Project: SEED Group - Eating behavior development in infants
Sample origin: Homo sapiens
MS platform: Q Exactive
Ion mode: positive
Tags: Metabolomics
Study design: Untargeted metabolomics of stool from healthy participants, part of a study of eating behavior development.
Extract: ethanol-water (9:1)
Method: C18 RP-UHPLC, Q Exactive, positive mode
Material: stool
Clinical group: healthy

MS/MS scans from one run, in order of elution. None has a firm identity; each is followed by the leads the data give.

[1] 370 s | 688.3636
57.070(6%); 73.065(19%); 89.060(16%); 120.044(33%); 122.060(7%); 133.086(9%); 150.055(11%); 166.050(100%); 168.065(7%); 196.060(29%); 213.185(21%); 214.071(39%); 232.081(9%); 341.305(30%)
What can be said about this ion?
Fragments with one fitting formula: 168.065 C8H10NO3+, 122.060 C7H8NO+, 89.060 C4H9O2+, 73.065 C4H9O+, 57.070 C4H9+. Often a marker: 89.060 (polyethylene glycol unit); isomers are possible. Tentative formulas, best first: C44H50NO6+ (score 0.14, explains 100%).

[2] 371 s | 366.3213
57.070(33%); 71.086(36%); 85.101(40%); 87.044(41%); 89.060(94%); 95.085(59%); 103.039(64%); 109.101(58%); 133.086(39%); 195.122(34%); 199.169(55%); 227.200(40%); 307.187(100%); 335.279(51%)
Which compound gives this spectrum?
C19H44NO5+; most likely C19H40O5 as [M+NH4]+. No structure assigned. This scan alone may not settle the call. Confidence 0.72.
Fragment ions: 57.070: C4H9+; 71.086: C5H11+; 85.101: C6H13+; 87.044: C4H7O2+; 95.085: C7H11+; 103.039: C4H7O3+; 109.101: C8H13+; 195.122: C8H19O5+; 199.169: C12H23O2+; 335.279: C18H39O5+ (CH5N lost)

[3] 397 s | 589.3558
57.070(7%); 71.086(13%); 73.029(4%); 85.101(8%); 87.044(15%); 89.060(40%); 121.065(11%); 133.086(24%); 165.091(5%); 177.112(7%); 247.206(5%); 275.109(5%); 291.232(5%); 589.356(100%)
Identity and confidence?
C28H54NaO11+; most likely C28H54O11 as [M+Na]+. No structure assigned. Confidence 0.79.
Fragment ions: 57.070: C4H9+; 71.086: C5H11+; 73.029: C3H5O2+; 85.101: C6H13+; 87.044: C4H7O2+; 89.060: C4H9O2+; 121.065: C8H9O+; 165.091: C10H13O2+; 177.112: C8H17O4+; 247.206: C17H27O+; 275.109: C10H20NaO7+; 291.232: C19H31O2+; 589.356: C28H54NaO11+ precursor
Candidates for C28H54O11 [M+Na]+, with the chance of each: CCCCCCCCCCCC(=O)OCCOCCOCCOCCOCCOCCOCCOCC(=O)O (0.22); none of these (0.78)

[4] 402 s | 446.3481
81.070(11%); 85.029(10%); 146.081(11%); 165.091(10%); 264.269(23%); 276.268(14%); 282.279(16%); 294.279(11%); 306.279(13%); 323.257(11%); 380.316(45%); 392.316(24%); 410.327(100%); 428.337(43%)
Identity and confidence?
C24H48NO6+; most likely C24H47NO6 as [M+H]+. No structure assigned. Confidence 0.80.
Fragment ions: 81.070: C6H9+; 85.029: C4H5O2+; 146.081: C6H12NO3+; 165.091: C10H13O2+; 264.269: C18H34N+; 282.279: C18H36NO+; 294.279: C19H36NO+; 380.316: C23H42NO3+ (CH6O3 lost); 392.316: C24H42NO3+ (3 H2O lost); 410.327: C24H44NO4+ (2 H2O lost); 428.337: C24H46NO5+ (H2O lost)

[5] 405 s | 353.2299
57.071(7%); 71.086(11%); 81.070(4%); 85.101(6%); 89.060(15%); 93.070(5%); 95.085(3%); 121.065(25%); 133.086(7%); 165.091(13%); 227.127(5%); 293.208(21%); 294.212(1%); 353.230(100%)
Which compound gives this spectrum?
Best ion formula, uncertain: C18H34NaO5+. The call may need more than this one scan. Confidence 0.55.
Fragment ions: 57.071: C4H9+; 71.086: C5H11+; 81.070: C6H9+; 85.101: C6H13+; 93.070: C7H9+; 95.085: C7H11+; 121.065: C8H9O+; 165.091: C10H13O2+; 227.127: C12H19O4+; 293.208: C16H30NaO3+ (C2H4O2 lost); 353.230: C18H34NaO5+ precursor

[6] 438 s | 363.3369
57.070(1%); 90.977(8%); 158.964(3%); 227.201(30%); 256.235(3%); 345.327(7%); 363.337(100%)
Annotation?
Ion formula C23H43N2O+; adduct and structure open. This scan alone may not settle the call.

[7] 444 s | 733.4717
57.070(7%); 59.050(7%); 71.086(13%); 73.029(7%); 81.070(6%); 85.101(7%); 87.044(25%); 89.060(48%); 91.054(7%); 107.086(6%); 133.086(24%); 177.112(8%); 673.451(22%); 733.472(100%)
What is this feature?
Best ion formula, uncertain: C36H70NaO13+. This ion alone may not settle the call. Confidence 0.69.
Fragment ions: 57.070: C4H9+; 59.050: C3H7O+; 71.086: C5H11+; 73.029: C3H5O2+; 81.070: C6H9+; 85.101: C6H13+; 87.044: C4H7O2+; 89.060: C4H9O2+; 91.054: C7H7+; 107.086: C8H11+; 177.112: C8H17O4+; 673.451: C34H66NaO11+ (C2H4O2 lost); 733.472: C36H70NaO13+ precursor

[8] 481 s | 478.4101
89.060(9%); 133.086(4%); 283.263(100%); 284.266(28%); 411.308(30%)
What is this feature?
Fragments with one fitting formula: 89.060 C4H9O2+. Tentative formulas, best first: C26H56NO6+ (score 0.10, explains 33%).

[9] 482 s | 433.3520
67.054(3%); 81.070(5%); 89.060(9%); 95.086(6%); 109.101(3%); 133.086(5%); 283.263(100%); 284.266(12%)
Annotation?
[M+H]+ of C24H48O6; a weak lead is 2-[2-[2-(2-hydroxyethoxy)ethoxy]ethoxy]ethyl hexadecanoate, CCCCCCCCCCCCCCCC(=O)OCCOCCOCCOCCO or something close to it. Confidence 0.53.
Fragment ions: 81.070: C6H9+; 95.086: C7H11+; 283.263: C18H35O2+
Candidates for C24H48O6 [M+H]+, with the chance of each: 2-[2-[2-(2-hydroxyethoxy)ethoxy]ethoxy]ethyl hexadecanoate, CCCCCCCCCCCCCCCC(=O)OCCOCCOCCOCCO (0.53); none of these (0.47)

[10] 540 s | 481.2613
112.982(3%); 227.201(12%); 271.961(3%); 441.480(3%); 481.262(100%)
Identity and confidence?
Likely decaethylene glycol, OCCOCCOCCOCCOCCOCCOCCOCCOCCOCCO (C20H42O11, [M+Na]+). Likely class: Organooxygen compounds. This ion alone may not settle the call. Confidence 0.85.
Fragment ions: 227.201: C14H27O2+; 481.262: C20H42NaO11+ precursor

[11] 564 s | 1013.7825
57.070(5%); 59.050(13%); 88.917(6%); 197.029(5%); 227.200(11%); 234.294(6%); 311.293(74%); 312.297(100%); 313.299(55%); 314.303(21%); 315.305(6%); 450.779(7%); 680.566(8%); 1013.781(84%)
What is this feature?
Fragments with one fitting formula: 59.050 C3H7O+, 57.070 C4H9+.

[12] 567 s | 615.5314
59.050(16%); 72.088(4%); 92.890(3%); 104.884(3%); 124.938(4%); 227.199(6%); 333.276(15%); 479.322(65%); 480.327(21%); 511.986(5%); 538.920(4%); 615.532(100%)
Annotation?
Ion formula C38H72NaO4+; adduct and structure open. This ion alone may not settle the call.
